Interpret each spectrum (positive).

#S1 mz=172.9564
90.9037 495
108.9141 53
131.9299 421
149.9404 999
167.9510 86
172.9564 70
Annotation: Reads as inorganic or metal-containing ion. Confidence 0.80. RT 7.2 min.

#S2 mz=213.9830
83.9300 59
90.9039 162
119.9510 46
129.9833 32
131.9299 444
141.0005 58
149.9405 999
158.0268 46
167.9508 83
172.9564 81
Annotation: Reads as inorganic or metal-containing ion. Confidence 0.80. RT 7.1 min.

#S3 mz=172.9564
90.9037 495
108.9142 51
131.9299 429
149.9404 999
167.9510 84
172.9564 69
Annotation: Reads as inorganic or metal-containing ion. Confidence 0.80. RT 7.3 min.

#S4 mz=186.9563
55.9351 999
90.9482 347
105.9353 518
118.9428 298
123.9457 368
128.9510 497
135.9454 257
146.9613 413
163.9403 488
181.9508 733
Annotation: Reads as inorganic or metal-containing ion. Confidence 0.80. RT 6.9 min.

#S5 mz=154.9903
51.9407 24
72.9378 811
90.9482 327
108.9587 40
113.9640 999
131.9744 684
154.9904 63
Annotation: Reads as inorganic or metal-containing ion. Confidence 0.80. RT 7.0 min.

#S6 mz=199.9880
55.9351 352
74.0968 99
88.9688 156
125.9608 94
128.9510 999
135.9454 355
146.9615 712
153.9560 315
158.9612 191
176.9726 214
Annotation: Reads as inorganic or metal-containing ion. Confidence 0.80. RT 7.1 min.

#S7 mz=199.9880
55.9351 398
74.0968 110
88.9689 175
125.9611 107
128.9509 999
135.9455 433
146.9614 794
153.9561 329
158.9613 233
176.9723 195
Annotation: Reads as inorganic or metal-containing ion. Confidence 0.80. RT 7.3 min.

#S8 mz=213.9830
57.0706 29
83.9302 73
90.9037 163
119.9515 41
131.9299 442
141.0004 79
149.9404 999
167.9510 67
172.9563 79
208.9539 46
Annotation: Reads as inorganic or metal-containing ion. Confidence 0.80. RT 7.2 min.

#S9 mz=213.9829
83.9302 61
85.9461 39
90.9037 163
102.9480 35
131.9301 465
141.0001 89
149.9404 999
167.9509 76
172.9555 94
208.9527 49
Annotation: Reads as inorganic or metal-containing ion. Confidence 0.80. RT 7.0 min.

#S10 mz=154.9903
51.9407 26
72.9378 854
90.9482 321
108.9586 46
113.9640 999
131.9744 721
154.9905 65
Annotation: Reads as inorganic or metal-containing ion. Confidence 0.80. RT 7.1 min.

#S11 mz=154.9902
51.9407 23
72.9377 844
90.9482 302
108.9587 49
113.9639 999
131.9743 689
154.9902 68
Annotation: Reads as inorganic or metal-containing ion. Confidence 0.80. RT 7.3 min.

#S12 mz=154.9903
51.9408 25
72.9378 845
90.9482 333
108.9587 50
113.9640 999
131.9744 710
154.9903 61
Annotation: Reads as inorganic or metal-containing ion. Confidence 0.80. RT 6.9 min.

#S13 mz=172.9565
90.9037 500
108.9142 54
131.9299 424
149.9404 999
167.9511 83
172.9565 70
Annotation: Reads as inorganic or metal-containing ion. Confidence 0.80. RT 7.0 min.

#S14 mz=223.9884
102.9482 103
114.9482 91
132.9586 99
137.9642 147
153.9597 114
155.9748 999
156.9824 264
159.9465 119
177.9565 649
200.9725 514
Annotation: Reads as inorganic or metal-containing ion. Confidence 0.80. RT 7.2 min.

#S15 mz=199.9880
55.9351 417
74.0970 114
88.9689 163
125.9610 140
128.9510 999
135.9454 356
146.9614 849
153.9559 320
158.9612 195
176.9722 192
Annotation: Reads as inorganic or metal-containing ion. Confidence 0.80. RT 7.0 min.

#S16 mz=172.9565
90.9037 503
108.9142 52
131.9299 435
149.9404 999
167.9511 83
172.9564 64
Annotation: Reads as inorganic or metal-containing ion. Confidence 0.80. RT 7.1 min.

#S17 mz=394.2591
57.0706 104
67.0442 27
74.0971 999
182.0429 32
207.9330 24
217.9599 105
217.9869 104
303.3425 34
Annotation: Ion formula C22H36NO5+; adduct and structure open. A better scan would help confirm this. Confidence 0.96. RT 6.9 min.
Fragment ions: m/z 57.0706 C4H9+; m/z 74.0971 C4H12N+

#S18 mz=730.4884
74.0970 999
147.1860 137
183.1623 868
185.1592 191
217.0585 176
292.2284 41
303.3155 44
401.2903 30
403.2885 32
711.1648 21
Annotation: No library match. Tentative formulas, best first: C42H68NO9+ (71% of fragment height). The first would be C42H67NO9 as [M+H]+. Under C42H68NO9+: peaks explained: 292.2284 C18H30NO2+, 74.0970 C4H12N+. RT 7.0 min.

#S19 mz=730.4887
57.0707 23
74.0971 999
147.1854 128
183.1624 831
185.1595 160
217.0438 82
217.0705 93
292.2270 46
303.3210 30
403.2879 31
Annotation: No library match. Tentative formulas, best first: C42H68NO9+ (65% of fragment height). The first would be C42H67NO9 as [M+H]+. Under C42H68NO9+: fragments: 292.2270 C18H30NO2+, 217.0705 C9H13O6+, 74.0971 C4H12N+. RT 7.1 min.

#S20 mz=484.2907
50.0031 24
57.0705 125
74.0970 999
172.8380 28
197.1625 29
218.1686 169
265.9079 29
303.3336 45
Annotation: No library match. No confident formula. Fragments with one fitting formula: 74.0970 C4H12N+, 57.0705 C4H9+. RT 7.3 min.

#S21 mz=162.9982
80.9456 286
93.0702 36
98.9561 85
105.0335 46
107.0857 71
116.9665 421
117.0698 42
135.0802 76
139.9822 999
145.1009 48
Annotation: Reads as inorganic or metal-containing ion. A better scan would help confirm this. Confidence 0.78. RT 7.2 min.

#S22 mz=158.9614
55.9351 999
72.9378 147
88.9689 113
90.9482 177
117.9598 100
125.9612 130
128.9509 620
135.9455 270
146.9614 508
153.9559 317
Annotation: Reads as inorganic or metal-containing ion. Confidence 0.80. RT 7.0 min.

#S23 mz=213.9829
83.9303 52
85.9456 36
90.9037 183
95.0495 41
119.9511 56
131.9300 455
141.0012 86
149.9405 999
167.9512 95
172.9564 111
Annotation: Reads as inorganic or metal-containing ion. Confidence 0.80. RT 7.2 min.

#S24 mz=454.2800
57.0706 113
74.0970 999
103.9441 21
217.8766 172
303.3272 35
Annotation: Ion formula probably C24H40NO7+. A better scan would help confirm this. Confidence 0.69. RT 7.0 min.
Fragment ions: m/z 57.0706 C4H9+; m/z 74.0970 C4H12N+

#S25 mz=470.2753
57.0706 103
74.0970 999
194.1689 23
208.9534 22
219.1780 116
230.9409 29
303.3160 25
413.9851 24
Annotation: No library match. Tentative formulas, best first: C24H40NO8+ (39% of fragment height). Fragments with one fitting formula: 74.0970 C4H12N+. RT 6.9 min.

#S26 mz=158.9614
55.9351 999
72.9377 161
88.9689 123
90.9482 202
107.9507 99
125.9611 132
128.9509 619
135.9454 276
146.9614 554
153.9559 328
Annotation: Reads as inorganic or metal-containing ion. Confidence 0.80. RT 7.3 min.

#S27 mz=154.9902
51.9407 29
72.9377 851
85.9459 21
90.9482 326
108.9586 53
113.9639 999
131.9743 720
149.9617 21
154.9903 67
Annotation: Reads as inorganic or metal-containing ion. Confidence 0.80. RT 7.2 min.

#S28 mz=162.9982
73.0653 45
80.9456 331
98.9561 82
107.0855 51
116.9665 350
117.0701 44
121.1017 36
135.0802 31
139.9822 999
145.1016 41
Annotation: Reads as inorganic or metal-containing ion. A better scan would help confirm this. Confidence 0.78. RT 7.3 min.

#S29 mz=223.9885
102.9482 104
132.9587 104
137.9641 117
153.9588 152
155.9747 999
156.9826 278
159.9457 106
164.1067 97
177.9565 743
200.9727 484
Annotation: Reads as inorganic or metal-containing ion. Confidence 0.80. RT 7.0 min.

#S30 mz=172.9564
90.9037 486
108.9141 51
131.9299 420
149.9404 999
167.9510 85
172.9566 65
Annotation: Reads as inorganic or metal-containing ion. Confidence 0.80. RT 6.9 min.

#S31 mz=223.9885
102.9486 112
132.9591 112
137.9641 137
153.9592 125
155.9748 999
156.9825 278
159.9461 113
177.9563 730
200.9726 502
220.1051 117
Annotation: Reads as inorganic or metal-containing ion. Confidence 0.80. RT 7.1 min.

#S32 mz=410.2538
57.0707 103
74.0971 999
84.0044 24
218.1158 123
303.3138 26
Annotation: Ion formula C22H36NO6+; adduct and structure open. A better scan would help confirm this. Confidence 0.91. RT 7.0 min.
Fragment ions: m/z 57.0707 C4H9+; m/z 74.0971 C4H12N+

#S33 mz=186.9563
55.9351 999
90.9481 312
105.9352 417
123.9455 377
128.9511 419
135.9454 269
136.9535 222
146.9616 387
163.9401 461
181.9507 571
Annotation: Reads as inorganic or metal-containing ion. Confidence 0.80. RT 7.1 min.

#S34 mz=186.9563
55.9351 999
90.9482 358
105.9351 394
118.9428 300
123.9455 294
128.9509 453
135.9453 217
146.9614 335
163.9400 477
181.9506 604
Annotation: Reads as inorganic or metal-containing ion. Confidence 0.80. RT 7.3 min.

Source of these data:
Source given for the study: environmental samples
MS platform: Q Exactive
Preparation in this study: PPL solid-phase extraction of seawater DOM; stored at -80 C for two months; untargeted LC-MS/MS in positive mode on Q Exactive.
Setting: shipboard incubation experiment
Method: LC-MS/MS positive mode, Q Exactive
Material: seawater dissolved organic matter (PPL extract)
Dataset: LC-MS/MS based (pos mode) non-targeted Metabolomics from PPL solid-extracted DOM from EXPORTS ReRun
Tags: dom, EXPORTS, Marine Metabolomics
